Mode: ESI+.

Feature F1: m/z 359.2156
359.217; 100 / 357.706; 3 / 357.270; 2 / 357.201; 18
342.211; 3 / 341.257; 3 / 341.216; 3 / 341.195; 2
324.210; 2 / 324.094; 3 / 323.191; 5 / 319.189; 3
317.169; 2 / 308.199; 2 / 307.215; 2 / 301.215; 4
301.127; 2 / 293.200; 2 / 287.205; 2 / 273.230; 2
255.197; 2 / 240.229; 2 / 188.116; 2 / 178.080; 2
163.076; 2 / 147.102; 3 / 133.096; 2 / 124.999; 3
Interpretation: Tentative composition C20H32NaO4+. A better scan would help confirm this. It comes off at 4.8 min.

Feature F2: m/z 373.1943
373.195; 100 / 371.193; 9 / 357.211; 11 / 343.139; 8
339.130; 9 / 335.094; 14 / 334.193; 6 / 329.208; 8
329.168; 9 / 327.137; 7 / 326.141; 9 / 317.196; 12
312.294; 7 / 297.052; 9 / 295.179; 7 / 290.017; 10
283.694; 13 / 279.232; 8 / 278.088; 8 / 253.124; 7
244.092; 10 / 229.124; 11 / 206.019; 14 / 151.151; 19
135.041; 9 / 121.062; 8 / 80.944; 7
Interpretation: Tentative composition C20H30NaO5+. Another ion of the same compound would help confirm this. It comes off at 4.7 min.

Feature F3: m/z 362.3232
362.324; 100 <C20H44NO4+ precursor> / 213.240; 6 / 212.235; 48 <C14H30N+>
Interpretation: [M+H]+ of C20H43NO4; probably 2-[2-[2-[2-(dodecylamino)ethoxy]ethoxy]ethoxy]ethanol, CCCCCCCCCCCCNCCOCCOCCOCCO or a near isomer. It comes off at 4.9 min.
Structure candidates for C20H43NO4 [M+H]+, most likely first: 2-[2-[2-[2-(dodecylamino)ethoxy]ethoxy]ethoxy]ethanol, CCCCCCCCCCCCNCCOCCOCCOCCO: 78% | not listed: 22%

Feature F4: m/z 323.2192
323.220; 100 <C19H31O4+ precursor> / 306.212; 7 / 305.211; 24 <C19H29O3+> / 287.198; 11 <C19H27O2+>
277.214; 14 <C18H29O2+> / 260.208; 21 / 259.204; 80 <C18H27O+> / 243.211; 4 <C18H27+>
241.196; 9 <C18H25+> / 237.152; 5 / 199.153; 3 / 185.130; 8
174.135; 11 / 173.132; 49 <C13H17+> / 161.130; 4 / 95.084; 4 <C7H11+>
Interpretation: C19H31O4+; most likely C19H30O4 as [M+H]+. No structure assigned. It comes off at 4.8 min.

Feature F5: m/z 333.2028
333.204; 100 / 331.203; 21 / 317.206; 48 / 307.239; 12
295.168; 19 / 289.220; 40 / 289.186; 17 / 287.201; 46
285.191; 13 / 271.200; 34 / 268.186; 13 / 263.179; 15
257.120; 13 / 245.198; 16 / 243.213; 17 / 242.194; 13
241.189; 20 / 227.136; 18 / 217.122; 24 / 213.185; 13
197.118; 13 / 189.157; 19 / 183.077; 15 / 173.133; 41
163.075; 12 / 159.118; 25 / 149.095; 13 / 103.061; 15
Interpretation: The ion is C20H29O4+. A better scan would help confirm this. Much of the strong signal is not assigned to this ion. It comes off at 4.7 min.

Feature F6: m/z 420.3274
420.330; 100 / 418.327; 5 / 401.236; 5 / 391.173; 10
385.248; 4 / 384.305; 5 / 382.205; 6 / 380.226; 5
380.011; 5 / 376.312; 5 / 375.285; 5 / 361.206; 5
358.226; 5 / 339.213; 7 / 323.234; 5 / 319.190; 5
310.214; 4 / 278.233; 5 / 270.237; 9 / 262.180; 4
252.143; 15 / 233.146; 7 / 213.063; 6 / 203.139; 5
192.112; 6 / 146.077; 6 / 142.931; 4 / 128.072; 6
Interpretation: Precursor loses 2 H2O to 384.305. No formula scored well. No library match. It comes off at 4.7 min.

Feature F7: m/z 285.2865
285.288; 100 / 241.234; 8 / 240.231; 67 <C15H30NO+> / 159.115; 6
Interpretation: C17H37N2O+; most likely C17H36N2O as [M+H]+. No structure assigned. A better scan would help confirm this. It comes off at 4.7 min.
Structure candidates for C17H36N2O [M+H]+, most likely first: N-[3-(Dimethylamino)propyl]dodecanamide, CCCCCCCCCCCC(=O)NCCCN(C)C: 11% | N-[2-(dimethylamino)ethyl]tridecanamide, CCCCCCCCCCCCC(=O)NCCN(C)C: 3% | not listed: 86%

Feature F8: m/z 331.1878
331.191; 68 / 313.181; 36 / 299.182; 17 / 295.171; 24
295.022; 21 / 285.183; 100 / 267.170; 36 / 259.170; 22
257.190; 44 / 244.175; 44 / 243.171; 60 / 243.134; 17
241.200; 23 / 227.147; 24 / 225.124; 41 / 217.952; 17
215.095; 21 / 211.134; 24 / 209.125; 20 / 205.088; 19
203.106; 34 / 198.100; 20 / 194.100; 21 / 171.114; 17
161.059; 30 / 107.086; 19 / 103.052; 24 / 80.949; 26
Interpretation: Tentative composition C20H27O4+. It comes off at 4.7 min.

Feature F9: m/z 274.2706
274.273; 100 <C16H36NO2+ precursor> / 258.232; 2 / 256.268; 2 / 256.183; 1
256.146; 1 / 255.207; 3 / 255.172; 2 / 239.235; 2 <C16H31O+>
235.097; 1 / 229.155; 1 / 215.177; 2 / 213.240; 6
212.236; 31 <C14H30N+> / 212.121; 2 / 192.148; 2 / 173.935; 2
168.865; 2 / 122.102; 2
Interpretation: Tentative composition C16H36NO2+. A better scan would help confirm this. It comes off at 4.8 min.

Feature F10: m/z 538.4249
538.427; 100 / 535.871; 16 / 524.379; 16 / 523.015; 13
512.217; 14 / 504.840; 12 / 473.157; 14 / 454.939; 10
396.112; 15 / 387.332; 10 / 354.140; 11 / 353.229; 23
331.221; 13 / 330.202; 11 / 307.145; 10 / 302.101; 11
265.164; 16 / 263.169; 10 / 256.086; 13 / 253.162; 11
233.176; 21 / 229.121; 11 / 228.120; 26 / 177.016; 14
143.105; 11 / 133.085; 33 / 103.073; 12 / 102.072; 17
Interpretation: Tentative composition C28H60NO8+. A better scan would help confirm this. It comes off at 4.7 min.

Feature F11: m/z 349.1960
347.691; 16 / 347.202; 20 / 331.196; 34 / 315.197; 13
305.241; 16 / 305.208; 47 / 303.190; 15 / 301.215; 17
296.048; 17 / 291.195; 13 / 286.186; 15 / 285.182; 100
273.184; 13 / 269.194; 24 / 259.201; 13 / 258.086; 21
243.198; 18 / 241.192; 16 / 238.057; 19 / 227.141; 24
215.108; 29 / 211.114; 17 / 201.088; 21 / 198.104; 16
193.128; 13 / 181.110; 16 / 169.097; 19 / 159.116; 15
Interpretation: Precursor loses CO2 to 305.208, CH2O2 to 303.190, CH2O2 + H2O to 285.182. No formula scored well. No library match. It comes off at 4.8 min.

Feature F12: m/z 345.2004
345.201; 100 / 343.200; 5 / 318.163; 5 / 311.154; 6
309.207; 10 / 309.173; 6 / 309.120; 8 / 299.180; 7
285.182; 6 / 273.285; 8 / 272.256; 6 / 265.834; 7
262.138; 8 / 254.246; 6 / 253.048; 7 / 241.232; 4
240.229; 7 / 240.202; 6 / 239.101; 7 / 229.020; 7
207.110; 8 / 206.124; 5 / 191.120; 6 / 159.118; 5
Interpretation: Tentative composition C19H30NaO4+. Another ion of the same compound would help confirm this. It comes off at 4.8 min.

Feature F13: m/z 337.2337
335.223; 28 / 323.214; 14 / 320.226; 22 / 319.227; 96 <C20H31O3+>
318.216; 18 / 317.207; 39 / 303.221; 12 / 302.216; 21
301.215; 71 <C20H29O2+> / 291.228; 82 <C19H31O2+> / 274.225; 35 / 273.220; 100 <C19H29O+>
272.208; 12 / 271.207; 48 <C19H27O+> / 259.208; 13 <C18H27O+> / 256.213; 25
255.207; 36 / 246.225; 21 / 245.223; 80 / 196.082; 11
193.119; 19 / 189.167; 11 / 163.115; 13 / 150.130; 9
149.136; 10 / 133.110; 9 / 109.099; 14 / 95.085; 10 <C7H11+>
Interpretation: Tentative composition C20H33O4+. It comes off at 4.8 min.

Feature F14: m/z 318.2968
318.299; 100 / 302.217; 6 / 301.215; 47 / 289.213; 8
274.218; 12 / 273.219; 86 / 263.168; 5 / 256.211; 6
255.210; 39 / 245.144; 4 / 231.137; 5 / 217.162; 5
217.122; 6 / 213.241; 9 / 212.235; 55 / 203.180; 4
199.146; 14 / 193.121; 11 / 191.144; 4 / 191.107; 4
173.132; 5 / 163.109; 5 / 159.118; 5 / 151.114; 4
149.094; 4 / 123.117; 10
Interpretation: Tentative composition C18H40NO3+. Much of the strong signal is not assigned to this ion. It comes off at 4.8 min.

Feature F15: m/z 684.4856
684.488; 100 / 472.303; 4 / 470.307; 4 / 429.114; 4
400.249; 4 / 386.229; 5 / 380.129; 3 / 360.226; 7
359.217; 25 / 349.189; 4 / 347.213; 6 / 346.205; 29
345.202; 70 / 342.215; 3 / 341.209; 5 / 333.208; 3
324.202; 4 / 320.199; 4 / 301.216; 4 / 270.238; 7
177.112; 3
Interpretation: Formula candidates: C41H66NO7+ (88% of fragment height). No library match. It comes off at 4.8 min.

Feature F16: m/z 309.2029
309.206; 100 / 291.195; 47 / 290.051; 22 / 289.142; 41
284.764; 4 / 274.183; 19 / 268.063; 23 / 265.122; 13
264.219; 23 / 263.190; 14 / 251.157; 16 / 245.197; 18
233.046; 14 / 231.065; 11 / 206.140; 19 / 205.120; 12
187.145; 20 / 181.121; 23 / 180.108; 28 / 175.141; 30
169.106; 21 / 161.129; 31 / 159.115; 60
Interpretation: Tentative composition C18H29O4+. A better scan would help confirm this. Much of the strong signal is not assigned to this ion. It comes off at 4.8 min.

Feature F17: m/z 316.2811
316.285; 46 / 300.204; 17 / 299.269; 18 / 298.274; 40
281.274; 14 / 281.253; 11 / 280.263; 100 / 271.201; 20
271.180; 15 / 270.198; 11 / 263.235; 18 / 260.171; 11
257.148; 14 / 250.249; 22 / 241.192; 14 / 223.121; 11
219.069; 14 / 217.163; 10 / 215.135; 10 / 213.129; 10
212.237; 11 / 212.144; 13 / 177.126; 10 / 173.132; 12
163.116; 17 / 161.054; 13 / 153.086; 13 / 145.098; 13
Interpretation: Tentative composition C18H38NO3+. A better scan would help confirm this. It comes off at 4.9 min.

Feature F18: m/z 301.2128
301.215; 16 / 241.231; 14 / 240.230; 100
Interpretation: Tentative composition C20H29O2+. A better scan would help confirm this. Much of the strong signal is not assigned to this ion. It comes off at 4.7 min.

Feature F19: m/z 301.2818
301.283; 76 <C17H37N2O2+ precursor> / 241.235; 13 / 240.231; 100 <C15H30NO+>
Interpretation: Tentative composition C17H37N2O2+. It comes off at 4.7 min.
Structure candidates for C17H36N2O2 [M+H]+, most likely first: lauramidopropyl dimethylamine oxide, CCCCCCCCCCCC(=O)NCCC[N+](C)(C)[O-]: 20% | N-[2-(2-hydroxyethylamino)ethyl]tridecanamide, CCCCCCCCCCCCC(=O)NCCNCCO: 5% | N-[3-(2-hydroxyethylamino)propyl]dodecanamide, CCCCCCCCCCCC(=O)NCCCNCCO: 4% | not listed: 71%

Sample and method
Sample origin: Homo sapiens
Instrument: maXis
Preparation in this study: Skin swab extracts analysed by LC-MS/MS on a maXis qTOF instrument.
Material: skin swab extract
Study: skin swabs
MassIVE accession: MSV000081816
